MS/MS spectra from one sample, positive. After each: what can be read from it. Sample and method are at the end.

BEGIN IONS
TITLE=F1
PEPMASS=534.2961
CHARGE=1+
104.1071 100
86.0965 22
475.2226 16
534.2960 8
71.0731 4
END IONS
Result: Likely the lipid LPC 16:0 (C24H50NO7P, [M+K]+). Retention 458 s.
Peak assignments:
86.0965: C5H12N+
104.1071: C5H14NO+
475.2226: C21H41KO7P+ (loss of C3H9N)
534.2960: C24H50KNO7P+ (precursor)

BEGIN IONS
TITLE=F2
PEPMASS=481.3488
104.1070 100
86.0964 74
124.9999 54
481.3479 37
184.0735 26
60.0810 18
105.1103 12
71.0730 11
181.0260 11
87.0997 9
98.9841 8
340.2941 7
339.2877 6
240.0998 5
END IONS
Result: Likely the lipid LPC O-16:1 (C24H50NO6P, [M+H]+). The selected precursor is its M+1 isotope peak. Retention 460 s.

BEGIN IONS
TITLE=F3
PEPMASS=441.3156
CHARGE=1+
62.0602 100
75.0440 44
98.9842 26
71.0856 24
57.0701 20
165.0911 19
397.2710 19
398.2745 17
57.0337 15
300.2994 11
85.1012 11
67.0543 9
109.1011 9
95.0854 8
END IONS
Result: Small ions: 109.1011 C8H13+, 95.0854 C7H11+, 85.1012 C6H13+, 75.0440 C3H7O2+, 71.0856 C5H11+, 67.0543 C5H7+, 62.0602 C2H8NO+, 57.0701 C4H9+, 57.0337 C3H5O+. Formula: undetermined. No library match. Retention 460 s.

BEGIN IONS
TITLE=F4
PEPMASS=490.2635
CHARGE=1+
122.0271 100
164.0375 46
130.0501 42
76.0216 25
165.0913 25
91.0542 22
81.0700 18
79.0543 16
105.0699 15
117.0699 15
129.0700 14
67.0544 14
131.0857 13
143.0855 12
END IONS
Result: Small ions: 143.0855 C11H11+, 131.0857 C10H11+, 130.0501 C5H8NO3+, 129.0700 C10H9+, 117.0699 C9H9+, 105.0699 C8H9+, 91.0542 C7H7+, 81.0700 C6H9+, 79.0543 C6H7+, 67.0544 C5H7+. Formula candidates: C27H40NO5S+, score 0.40. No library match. Retention 470 s.

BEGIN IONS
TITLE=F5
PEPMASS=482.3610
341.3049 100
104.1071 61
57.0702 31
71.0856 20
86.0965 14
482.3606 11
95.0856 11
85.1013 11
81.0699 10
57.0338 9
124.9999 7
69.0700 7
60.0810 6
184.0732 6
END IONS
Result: Tentatively the lipid LPC O-16:0 (C24H52NO6P, [M+H]+). Retention 477 s.
Peak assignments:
57.0338: C3H5O+
57.0702: C4H9+
60.0810: C3H10N+
69.0700: C5H9+
71.0856: C5H11+
81.0699: C6H9+
85.1013: C6H13+
86.0965: C5H12N+
95.0856: C7H11+
104.1071: C5H14NO+
124.9999: C2H6O4P+
184.0732: C5H15NO4P+
341.3049: C21H41O3+ (loss of C3H12NO3P)
482.3606: C24H53NO6P+ (precursor)

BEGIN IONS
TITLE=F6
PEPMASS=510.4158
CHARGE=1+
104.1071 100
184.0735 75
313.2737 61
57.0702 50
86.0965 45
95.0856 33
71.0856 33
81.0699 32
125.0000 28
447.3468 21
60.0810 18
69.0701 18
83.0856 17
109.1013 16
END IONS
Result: Small ions: 109.1013 C8H13+, 104.1071 C5H14NO+, 95.0856 C7H11+, 86.0965 C5H12N+, 83.0856 C6H11+, 81.0699 C6H9+, 71.0856 C5H11+, 69.0701 C5H9+, 60.0810 C3H10N+, 57.0702 C4H9+. Formula: undetermined. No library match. Retention 478 s.

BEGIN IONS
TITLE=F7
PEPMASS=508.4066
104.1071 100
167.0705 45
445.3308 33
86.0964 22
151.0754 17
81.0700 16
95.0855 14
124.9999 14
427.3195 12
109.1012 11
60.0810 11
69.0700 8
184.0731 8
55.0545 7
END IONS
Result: Small ions: 109.1012 C8H13+, 104.1071 C5H14NO+, 95.0855 C7H11+, 86.0964 C5H12N+, 81.0700 C6H9+, 69.0700 C5H9+, 60.0810 C3H10N+, 55.0545 C4H7+. Formula: undetermined. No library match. Retention 479 s.

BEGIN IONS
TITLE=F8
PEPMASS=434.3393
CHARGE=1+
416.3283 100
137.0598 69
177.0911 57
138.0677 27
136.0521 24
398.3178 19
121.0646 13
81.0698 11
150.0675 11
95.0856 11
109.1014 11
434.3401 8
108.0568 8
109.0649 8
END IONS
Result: Precursor loses H2O to 416.3283, 2 H2O to 398.3178. Formula candidates: C25H44N3O3+, score 0.74. If right, neutral C25H43N3O3, [M+H]+. Assuming C25H44N3O3+: main product ions: 416.3283 C25H42N3O2+, 398.3178 C25H40N3O+, 177.0911 C11H13O2+, 137.0598 C8H9O2+, 121.0646 C8H9O+, 109.1014 C8H13+, 109.0649 C7H9O+, 95.0856 C7H11+, 81.0698 C6H9+. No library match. Retention 479 s.

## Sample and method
Sample origin: Mus musculus
Instrument: Q Exactive
Title: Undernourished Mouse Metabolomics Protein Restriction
